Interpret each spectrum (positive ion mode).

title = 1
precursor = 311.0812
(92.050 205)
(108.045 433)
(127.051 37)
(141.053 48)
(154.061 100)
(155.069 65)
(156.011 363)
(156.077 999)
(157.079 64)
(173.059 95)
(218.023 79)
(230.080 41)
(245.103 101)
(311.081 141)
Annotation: [M+H]+ of C12H14N4O4S, probably Sulfadimethoxine, COc1cc(NS(=O)(=O)c2ccc(N)cc2)nc(OC)n1. Class: Benzene and substituted derivatives. Estimated probability 0.79. Retention time: 2.9 min.
Assigned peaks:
- m/z 92.050 C6H6N+ from *c1ccc(N)cc1
- m/z 108.045 C6H6NO+
- m/z 154.061 C6H8N3O2+ from *Nc1cc(OC)nc(OC)n1
- m/z 156.011 C6H6NO2S+ from *S(=O)(=O)c1ccc(N)cc1
- m/z 156.077 C6H10N3O2+ from *Nc1cc(OC)nc(OC)n1
- m/z 218.023 C6H8N3O4S+ from *S(=O)(=O)Nc1cc(OC)nc(OC)n1
- m/z 245.103 C12H13N4O2+ (H2O2S lost)
- m/z 311.081 precursor
Candidates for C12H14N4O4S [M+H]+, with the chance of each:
- Sulfadimethoxine, COc1cc(NS(=O)(=O)c2ccc(N)cc2)nc(OC)n1 (79%)
- sulphamoprine, COc1cc(OC)nc(NS(=O)(=O)c2ccc(N)cc2)n1 (9%)
- Sulfadoxine, COc1ncnc(NS(=O)(=O)c2ccc(N)cc2)c1OC (5%)
- not listed (7%)

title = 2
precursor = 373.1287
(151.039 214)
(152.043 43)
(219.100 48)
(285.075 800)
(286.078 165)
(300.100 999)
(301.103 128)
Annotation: Ion formula probably C20H21O7+. This ion alone may not settle the call. Estimated probability 0.62. Retention time: 3.2 min.
Assigned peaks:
- m/z 151.039 C8H7O3+
- m/z 285.075 C16H13O5+ (C4H8O2 lost)
- m/z 300.100 C17H16O5+•

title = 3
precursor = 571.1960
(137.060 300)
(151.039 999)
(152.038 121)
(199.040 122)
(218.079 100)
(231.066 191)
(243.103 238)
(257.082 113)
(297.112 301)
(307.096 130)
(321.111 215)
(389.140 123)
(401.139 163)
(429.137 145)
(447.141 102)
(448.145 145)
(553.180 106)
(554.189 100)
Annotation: Ion formula probably C33H31O9+. Estimated probability 0.67. Retention time: 3.2 min.
Assigned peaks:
- m/z 137.060 C8H9O2+
- m/z 151.039 C8H7O3+
- m/z 231.066 C13H11O4+
- m/z 257.082 C15H13O4+
- m/z 297.112 C18H17O4+
- m/z 307.096 C19H15O4+
- m/z 389.140 C24H21O5+
- m/z 401.139 C25H21O5+

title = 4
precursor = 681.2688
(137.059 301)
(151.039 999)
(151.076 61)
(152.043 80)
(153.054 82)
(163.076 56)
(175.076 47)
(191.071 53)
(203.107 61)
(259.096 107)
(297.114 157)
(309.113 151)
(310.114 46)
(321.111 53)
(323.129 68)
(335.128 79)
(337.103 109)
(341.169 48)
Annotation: Tentatively Ramonanin B, (rel)-, C=C1C(c2ccc(O)c(OC)c2)OC(c2ccc(O)c(OC)c2)C12CCC1=C(C2)C(c2ccc(O)c(OC)c2)OC1c1ccc(O)c(OC)c1 (C40H40O10, [M+H]+). Estimated probability 0.65. Retention time: 3.7 min.
Assigned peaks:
- m/z 137.059 C8H9O2+
- m/z 151.039 C8H7O3+
- m/z 151.076 C9H11O2+
- m/z 153.054 C8H9O3+
- m/z 175.076 C11H11O2+
- m/z 191.071 C11H11O3+
- m/z 203.107 C13H15O2+
- m/z 259.096 C15H15O4+
- m/z 309.113 C19H17O4+
- m/z 321.111 C20H17O4+
- m/z 335.128 C21H19O4+
Candidates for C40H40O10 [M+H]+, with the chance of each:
- Ramonanin B, (rel)-, C=C1C(c2ccc(O)c(OC)c2)OC(c2ccc(O)c(OC)c2)C12CCC1=C(C2)C(c2ccc(O)c(OC)c2)OC1c1ccc(O)c(OC)c1 (65%)
- not listed (35%)

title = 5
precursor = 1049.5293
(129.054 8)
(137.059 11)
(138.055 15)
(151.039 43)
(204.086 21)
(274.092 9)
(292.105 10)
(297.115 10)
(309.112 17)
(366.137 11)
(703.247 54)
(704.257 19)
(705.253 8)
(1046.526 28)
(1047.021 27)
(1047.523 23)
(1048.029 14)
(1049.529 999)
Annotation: Composition C52H82NaO20+; not identified further. This ion alone may not settle the call. Retention time: 3.7 min.

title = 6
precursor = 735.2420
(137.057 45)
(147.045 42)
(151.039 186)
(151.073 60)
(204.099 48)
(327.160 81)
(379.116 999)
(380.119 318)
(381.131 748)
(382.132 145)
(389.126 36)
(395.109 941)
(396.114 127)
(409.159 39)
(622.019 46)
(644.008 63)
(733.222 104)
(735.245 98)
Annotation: Ion formula probably C40H40NaO12+. A better scan would help confirm this. Estimated probability 0.74. Retention time: 3.1 min.
Assigned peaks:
- m/z 137.057 C6H10NaO2+
- m/z 147.045 C9H7O2+
- m/z 151.039 C8H7O3+
- m/z 151.073 C7H12NaO2+
- m/z 327.160 C20H23O4+
- m/z 381.131 C20H22NaO6+
- m/z 395.109 C20H20NaO7+
- m/z 735.245 precursor

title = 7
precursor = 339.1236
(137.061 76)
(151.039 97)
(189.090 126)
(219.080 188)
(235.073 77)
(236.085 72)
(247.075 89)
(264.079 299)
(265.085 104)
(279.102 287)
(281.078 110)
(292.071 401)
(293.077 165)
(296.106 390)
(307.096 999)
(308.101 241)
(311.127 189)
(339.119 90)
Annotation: Composition C20H19O5+; not identified further. A better scan would help confirm this. Estimated probability 0.92. Retention time: 3.2 min.
Assigned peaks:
- m/z 137.061 C8H9O2+
- m/z 151.039 C8H7O3+
- m/z 219.080 C16H11O+
- m/z 247.075 C17H11O2+ (C3H8O3 lost)
- m/z 279.102 C18H15O3+ (C2H4O2 lost)
- m/z 307.096 C19H15O4+ (CH4O lost)
- m/z 311.127 C19H19O4+ (CO lost)
- m/z 339.119 precursor

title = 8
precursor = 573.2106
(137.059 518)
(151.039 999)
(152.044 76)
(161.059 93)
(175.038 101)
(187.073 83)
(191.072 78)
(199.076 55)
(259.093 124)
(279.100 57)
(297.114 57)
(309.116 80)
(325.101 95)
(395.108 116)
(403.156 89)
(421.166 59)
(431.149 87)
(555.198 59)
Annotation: Ion formula probably C33H33O9+. Estimated probability 0.75. Retention time: 3.4 min.
Assigned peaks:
- m/z 137.059 C8H9O2+
- m/z 151.039 C8H7O3+
- m/z 161.059 C10H9O2+
- m/z 199.076 C13H11O2+
- m/z 279.100 C18H15O3+
- m/z 403.156 C25H23O5+
- m/z 421.166 C25H25O6+
- m/z 431.149 C26H23O6+

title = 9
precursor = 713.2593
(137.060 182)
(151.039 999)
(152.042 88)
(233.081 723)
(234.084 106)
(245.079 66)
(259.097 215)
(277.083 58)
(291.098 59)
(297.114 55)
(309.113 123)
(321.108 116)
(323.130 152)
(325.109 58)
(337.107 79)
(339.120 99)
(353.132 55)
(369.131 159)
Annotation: Ion formula probably C40H41O12+. Estimated probability 0.59. Retention time: 3.2 min.
Assigned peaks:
- m/z 137.060 C8H9O2+
- m/z 151.039 C8H7O3+
- m/z 233.081 C13H13O4+
- m/z 259.097 C15H15O4+
- m/z 309.113 C19H17O4+
- m/z 337.107 C20H17O5+
- m/z 353.132 C28H17+

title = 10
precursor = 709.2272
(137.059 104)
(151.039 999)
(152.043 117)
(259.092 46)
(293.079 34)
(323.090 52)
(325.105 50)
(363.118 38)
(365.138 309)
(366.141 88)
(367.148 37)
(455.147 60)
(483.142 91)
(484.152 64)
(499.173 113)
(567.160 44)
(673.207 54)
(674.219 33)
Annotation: Likely formula C40H36O12 ([M+H]+, ion C40H37O12+). Estimated probability 0.80. Retention time: 3.5 min.
Assigned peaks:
- m/z 137.059 C8H9O2+
- m/z 151.039 C8H7O3+
- m/z 323.090 C19H15O5+
- m/z 365.138 C22H21O5+
- m/z 455.147 C28H23O6+
- m/z 483.142 C29H23O7+
- m/z 673.207 C40H33O10+ (2 H2O lost)

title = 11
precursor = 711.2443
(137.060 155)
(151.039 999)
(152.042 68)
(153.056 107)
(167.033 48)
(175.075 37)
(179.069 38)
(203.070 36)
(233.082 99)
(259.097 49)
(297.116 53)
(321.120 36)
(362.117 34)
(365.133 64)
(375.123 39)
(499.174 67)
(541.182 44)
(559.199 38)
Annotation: Ion formula probably C40H39O12+. Estimated probability 0.82. Retention time: 3.3 min.
Assigned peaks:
- m/z 137.060 C8H9O2+
- m/z 151.039 C8H7O3+
- m/z 153.056 C8H9O3+
- m/z 167.033 C8H7O4+
- m/z 233.082 C13H13O4+
- m/z 259.097 C15H15O4+
- m/z 365.133 C29H17+
- m/z 499.174 C30H27O7+

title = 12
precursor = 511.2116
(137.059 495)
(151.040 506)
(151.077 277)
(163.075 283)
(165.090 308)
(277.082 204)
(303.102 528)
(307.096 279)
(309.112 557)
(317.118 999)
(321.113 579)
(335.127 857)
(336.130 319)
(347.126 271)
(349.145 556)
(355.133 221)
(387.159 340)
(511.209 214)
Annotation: Probably not a sample metabolite as such: calcium adduct ion, CaC18H39N4O8S+. Estimated probability 0.65. Retention time: 3.8 min.

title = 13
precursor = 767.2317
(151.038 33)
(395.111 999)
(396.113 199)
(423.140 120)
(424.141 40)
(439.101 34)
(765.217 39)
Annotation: Ion formula probably C40H40NaO14+. Estimated probability 0.76. Retention time: 3.1 min.
Assigned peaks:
- m/z 395.111 C20H20NaO7+
- m/z 423.140 C22H24NaO7+

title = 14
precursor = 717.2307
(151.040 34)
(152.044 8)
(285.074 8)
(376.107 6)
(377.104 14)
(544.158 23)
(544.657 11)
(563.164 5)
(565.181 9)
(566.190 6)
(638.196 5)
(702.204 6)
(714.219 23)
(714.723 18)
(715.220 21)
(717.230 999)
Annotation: Composition C40H38NaO11+; not identified further. This ion alone may not settle the call. Retention time: 3.5 min.

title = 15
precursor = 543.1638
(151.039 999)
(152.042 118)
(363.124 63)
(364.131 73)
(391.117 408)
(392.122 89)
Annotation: Ion formula probably C31H27O9+. Estimated probability 0.53. Retention time: 4.1 min.
Assigned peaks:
- m/z 151.039 C8H7O3+
- m/z 363.124 C22H19O5+
- m/z 391.117 C23H19O6+

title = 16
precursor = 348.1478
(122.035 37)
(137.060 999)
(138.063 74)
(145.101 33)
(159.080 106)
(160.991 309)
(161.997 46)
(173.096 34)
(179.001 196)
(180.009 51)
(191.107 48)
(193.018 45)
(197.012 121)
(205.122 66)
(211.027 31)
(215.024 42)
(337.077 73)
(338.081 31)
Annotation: Probably not a sample metabolite as such: calcium adduct ion, CaC17H26NO4+. Estimated probability 0.52. Retention time: 4.2 min.

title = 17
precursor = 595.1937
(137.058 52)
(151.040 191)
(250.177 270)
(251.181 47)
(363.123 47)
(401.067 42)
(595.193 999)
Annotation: Ion formula probably C33H32NaO9+. This ion alone may not settle the call. Estimated probability 0.73. Retention time: 3.5 min.
Assigned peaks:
- m/z 137.058 C6H10NaO2+
- m/z 151.040 C8H7O3+
- m/z 363.123 C22H19O5+
- m/z 401.067 C23H13O7+
- m/z 595.193 precursor

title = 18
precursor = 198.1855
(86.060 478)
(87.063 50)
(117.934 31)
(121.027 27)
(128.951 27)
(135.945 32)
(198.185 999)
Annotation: Likely formula C12H23NO ([M+H]+, ion C12H24NO+). A better scan would help confirm this. Estimated probability 0.93. Retention time: 4.1 min.
Assigned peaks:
- m/z 86.060 C4H8NO+
- m/z 198.185 precursor
Candidates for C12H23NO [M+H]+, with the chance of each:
- N-Octyl-2-pyrrolidone, CCCCCCCCN1CCCC1=O (22%)
- not listed (78%)

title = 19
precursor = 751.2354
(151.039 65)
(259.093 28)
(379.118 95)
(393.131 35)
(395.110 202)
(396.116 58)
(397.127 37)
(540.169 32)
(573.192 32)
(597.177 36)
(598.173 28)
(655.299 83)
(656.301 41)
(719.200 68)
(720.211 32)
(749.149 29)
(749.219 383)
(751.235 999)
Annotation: Ranked ion formulas (unconfirmed): C38H43N2O10S2+ (score 0.12, explains 88%). Retention time: 3.2 min.

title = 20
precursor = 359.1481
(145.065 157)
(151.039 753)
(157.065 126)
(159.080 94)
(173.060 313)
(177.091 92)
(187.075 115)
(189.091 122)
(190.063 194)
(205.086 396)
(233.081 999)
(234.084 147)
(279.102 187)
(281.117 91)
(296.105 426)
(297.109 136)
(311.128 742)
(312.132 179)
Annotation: Likely formula C20H22O6 ([M+H]+, ion C20H23O6+). Estimated probability 0.83. Retention time: 3.0 min.
Assigned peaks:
- m/z 145.065 C10H9O+
- m/z 151.039 C8H7O3+
- m/z 157.065 C11H9O+
- m/z 159.080 C11H11O+
- m/z 173.060 C11H9O2+
- m/z 177.091 C11H13O2+
- m/z 187.075 C12H11O2+
- m/z 189.091 C12H13O2+
- m/z 190.063 C11H10O3+•
- m/z 205.086 C12H13O3+
- m/z 233.081 C13H13O4+
- m/z 279.102 C18H15O3+ (C2H8O3 lost)
- m/z 281.117 C18H17O3+ (C2H6O3 lost)
- m/z 296.105 C18H16O4+•
- m/z 311.128 C19H19O4+ (CH4O2 lost)
Candidates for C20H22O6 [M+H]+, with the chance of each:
- pinoresinol, COc1cc(C2OCC3C(c4ccc(O)c(OC)c4)OCC23)ccc1O (13%)
- COc1cc(C(=O)C2COC(c3ccc(O)c(OC)c3)C2C)ccc1O (7%)
- not listed (80%)

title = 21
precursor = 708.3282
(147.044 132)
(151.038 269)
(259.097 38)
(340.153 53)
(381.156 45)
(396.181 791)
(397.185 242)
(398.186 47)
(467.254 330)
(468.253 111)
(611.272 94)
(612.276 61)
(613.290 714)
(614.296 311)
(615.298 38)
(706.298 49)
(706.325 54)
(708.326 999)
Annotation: Ranked ion formulas (unconfirmed): C41H46N3O8+ (score 0.08, explains 87%). Retention time: 3.0 min.

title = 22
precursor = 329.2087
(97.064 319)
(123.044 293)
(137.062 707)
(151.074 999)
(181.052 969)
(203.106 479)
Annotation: Ion formula probably C19H30NaO3+. A better scan would help confirm this. Estimated probability 0.71. Retention time: 4.1 min.
Assigned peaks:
- m/z 97.064 C6H9O+
- m/z 123.044 C7H7O2+
- m/z 151.074 C9H11O2+
- m/z 203.106 C13H15O2+
Candidates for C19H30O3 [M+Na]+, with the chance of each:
- 8-Paradol, CCCCCCCCCC(=O)CCc1ccc(O)c(OC)c1 (21%)
- not listed (79%)

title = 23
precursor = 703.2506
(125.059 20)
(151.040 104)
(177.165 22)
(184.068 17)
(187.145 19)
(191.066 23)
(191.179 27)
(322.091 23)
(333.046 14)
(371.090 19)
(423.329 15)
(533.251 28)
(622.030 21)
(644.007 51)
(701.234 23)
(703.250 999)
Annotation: Ion formula probably C40H40NaO10+. A better scan would help confirm this. Retention time: 3.8 min.

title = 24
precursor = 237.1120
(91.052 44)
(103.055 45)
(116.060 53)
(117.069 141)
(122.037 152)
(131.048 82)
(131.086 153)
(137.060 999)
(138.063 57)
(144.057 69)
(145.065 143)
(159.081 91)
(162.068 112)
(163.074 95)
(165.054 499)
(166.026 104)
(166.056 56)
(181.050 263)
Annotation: Likely formula C13H16O4 ([M+H]+, ion C13H17O4+). Estimated probability 0.79. Retention time: 2.9 min.
Assigned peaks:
- m/z 103.055 C8H7+
- m/z 117.069 C9H9+
- m/z 122.037 C7H6O2+•
- m/z 131.048 C9H7O+
- m/z 131.086 C10H11+
- m/z 137.060 C8H9O2+
- m/z 145.065 C10H9O+ (C3H8O3 lost)
- m/z 159.081 C11H11O+ (C2H6O3 lost)
- m/z 162.068 C10H10O2+•
- m/z 165.054 C9H9O3+ (C4H8O lost)
- m/z 166.026 C8H6O4+•
- m/z 181.050 C9H9O4+ (C4H8 lost)

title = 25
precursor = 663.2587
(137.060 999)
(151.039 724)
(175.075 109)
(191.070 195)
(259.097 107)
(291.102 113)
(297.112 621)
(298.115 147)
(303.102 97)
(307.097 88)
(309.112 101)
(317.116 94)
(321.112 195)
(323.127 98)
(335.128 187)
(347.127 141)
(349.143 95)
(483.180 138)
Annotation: Ion formula probably C40H39O9+. Estimated probability 0.59. Retention time: 3.7 min.
Assigned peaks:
- m/z 137.060 C8H9O2+
- m/z 151.039 C8H7O3+
- m/z 175.075 C11H11O2+
- m/z 191.070 C11H11O3+
- m/z 259.097 C15H15O4+
- m/z 291.102 C19H15O3+
- m/z 297.112 C18H17O4+
- m/z 303.102 C20H15O3+
- m/z 307.097 C19H15O4+
- m/z 309.112 C19H17O4+
- m/z 317.116 C21H17O3+
- m/z 321.112 C20H17O4+
- m/z 323.127 C20H19O4+
- m/z 335.128 C21H19O4+
- m/z 347.127 C22H19O4+
- m/z 349.143 C22H21O4+
- m/z 483.180 C30H27O6+
